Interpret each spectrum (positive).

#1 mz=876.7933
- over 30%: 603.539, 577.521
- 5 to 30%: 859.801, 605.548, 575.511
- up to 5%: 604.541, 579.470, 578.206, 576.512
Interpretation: Ion formula C55H106NO6+; adduct and structure open. A better scan would help confirm this. Eluted at 4029 s.

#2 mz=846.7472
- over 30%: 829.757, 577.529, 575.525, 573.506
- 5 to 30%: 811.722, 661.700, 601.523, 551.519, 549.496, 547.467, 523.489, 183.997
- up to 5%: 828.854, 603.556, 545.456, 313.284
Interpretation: Ion formula C53H100NO6+; adduct and structure open. Eluted at 4032 s.

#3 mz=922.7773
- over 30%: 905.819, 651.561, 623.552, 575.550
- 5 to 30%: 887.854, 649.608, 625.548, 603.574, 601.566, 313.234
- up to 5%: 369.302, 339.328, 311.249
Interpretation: Ion formula probably C59H104NO6+. Eluted at 3963 s.

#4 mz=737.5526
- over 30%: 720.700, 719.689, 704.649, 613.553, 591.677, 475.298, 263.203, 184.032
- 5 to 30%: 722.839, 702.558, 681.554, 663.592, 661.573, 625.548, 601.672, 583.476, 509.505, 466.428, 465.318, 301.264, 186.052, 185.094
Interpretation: Ion formula probably C42H78N2O6P+. A better scan would help confirm this. Eluted at 4006 s.

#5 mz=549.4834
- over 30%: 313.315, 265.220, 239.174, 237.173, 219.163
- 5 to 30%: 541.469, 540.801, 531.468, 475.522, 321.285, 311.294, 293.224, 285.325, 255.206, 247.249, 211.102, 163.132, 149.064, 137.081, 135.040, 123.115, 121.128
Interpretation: Ion formula C35H65O4+; adduct and structure open. A better scan would help confirm this. Eluted at 3987 s.

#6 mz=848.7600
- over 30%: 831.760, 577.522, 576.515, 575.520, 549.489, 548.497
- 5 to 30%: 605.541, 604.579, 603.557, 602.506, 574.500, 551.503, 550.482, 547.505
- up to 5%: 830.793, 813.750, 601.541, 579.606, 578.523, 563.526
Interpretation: Ion formula probably C53H102NO6+. Eluted at 3972 s.

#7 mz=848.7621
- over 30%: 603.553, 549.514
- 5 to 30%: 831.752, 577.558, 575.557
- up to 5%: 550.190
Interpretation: Ion formula C53H102NO6+; adduct and structure open. A better scan would help confirm this. Eluted at 4037 s.

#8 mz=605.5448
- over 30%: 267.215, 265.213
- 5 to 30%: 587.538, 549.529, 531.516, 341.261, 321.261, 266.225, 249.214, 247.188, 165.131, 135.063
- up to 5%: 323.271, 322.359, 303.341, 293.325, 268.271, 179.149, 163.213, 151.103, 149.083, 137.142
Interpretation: Ion formula probably C39H73O4+. Eluted at 4011 s.

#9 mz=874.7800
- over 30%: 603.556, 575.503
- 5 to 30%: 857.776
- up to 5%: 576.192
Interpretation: Ion formula probably C55H104NO6+. Eluted at 4035 s.

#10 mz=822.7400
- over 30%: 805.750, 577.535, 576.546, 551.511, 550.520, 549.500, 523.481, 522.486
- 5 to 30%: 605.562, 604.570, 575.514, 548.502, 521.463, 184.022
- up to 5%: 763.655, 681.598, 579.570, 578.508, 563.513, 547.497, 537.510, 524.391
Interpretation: Ion formula probably C51H98NO6+. What was isolated is the M+2 isotope of that ion. Eluted at 3962 s.

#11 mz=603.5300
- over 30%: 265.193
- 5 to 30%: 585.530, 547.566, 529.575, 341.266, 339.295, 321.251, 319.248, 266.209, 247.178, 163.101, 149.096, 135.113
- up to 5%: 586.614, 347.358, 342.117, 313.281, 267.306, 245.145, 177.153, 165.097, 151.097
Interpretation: Ion C39H71O4+, likely [M+H-H2O]+ of C39H72O5; structure open. Class: Glycerolipids. A better scan would help confirm this. Eluted at 3981 s.
Peaks: 341.266 C20H37O4+; 265.193 C20H25+

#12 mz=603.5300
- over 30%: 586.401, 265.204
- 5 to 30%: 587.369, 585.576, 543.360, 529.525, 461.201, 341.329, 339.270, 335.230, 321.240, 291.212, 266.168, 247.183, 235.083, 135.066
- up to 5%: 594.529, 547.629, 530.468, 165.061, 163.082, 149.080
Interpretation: Ion formula C39H71O4+; adduct and structure open. A better scan would help confirm this. Eluted at 4044 s.

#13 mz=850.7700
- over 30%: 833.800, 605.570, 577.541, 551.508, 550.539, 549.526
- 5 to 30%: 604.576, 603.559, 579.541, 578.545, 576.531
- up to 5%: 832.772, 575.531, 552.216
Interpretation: Ion formula C53H102NO6+; adduct and structure open. What was isolated is the M+2 isotope of that ion. Eluted at 4042 s.

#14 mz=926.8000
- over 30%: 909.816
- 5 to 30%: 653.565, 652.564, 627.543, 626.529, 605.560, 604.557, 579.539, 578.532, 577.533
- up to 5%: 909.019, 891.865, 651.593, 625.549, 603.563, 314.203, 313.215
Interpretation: Ion formula probably C59H106NO6+. What was isolated is the M+2 isotope of that ion. Eluted at 4040 s.

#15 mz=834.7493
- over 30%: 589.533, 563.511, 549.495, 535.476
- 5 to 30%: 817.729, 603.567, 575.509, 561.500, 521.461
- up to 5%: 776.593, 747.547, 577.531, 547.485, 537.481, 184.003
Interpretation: Ion formula probably C52H100NO6+. Eluted at 4003 s.

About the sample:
Species: Homo sapiens
MS platform: LTQ Orbitrap Velos
Preparation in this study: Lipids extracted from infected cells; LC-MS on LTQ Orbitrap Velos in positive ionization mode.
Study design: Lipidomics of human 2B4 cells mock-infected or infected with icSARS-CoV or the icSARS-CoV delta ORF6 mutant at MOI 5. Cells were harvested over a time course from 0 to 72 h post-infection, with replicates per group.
Dose: MOI 5
Treatment: mock infection
Method: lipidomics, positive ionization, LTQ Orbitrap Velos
Strain: 2B4
Time: 72 h post-infection
Material: cells
Study: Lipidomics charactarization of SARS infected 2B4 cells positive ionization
